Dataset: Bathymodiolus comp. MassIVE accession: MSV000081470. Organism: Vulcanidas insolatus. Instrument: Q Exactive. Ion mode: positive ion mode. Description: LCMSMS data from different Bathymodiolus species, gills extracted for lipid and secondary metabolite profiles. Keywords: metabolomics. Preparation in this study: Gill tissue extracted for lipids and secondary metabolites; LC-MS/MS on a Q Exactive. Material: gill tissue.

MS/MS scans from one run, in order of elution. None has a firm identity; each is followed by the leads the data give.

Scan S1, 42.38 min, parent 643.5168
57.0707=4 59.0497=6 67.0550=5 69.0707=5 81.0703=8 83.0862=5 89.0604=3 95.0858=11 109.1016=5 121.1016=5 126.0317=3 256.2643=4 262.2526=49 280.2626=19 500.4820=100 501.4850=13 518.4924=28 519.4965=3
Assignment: The ion is C36H72N2O5P+.

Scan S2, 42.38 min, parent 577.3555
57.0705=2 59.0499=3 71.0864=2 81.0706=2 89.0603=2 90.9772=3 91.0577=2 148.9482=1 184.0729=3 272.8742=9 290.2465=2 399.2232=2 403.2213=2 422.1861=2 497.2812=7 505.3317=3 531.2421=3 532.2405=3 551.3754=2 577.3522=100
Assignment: Fragments with one fitting formula: 89.0603 C4H9O2+, 81.0706 C6H9+, 57.0705 C4H9+.

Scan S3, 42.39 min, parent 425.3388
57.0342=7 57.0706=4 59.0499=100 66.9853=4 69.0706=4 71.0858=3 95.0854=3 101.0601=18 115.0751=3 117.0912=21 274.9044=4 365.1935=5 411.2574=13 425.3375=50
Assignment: Fragments with one fitting formula: 117.0912 C6H13O2+, 101.0601 C5H9O2+.
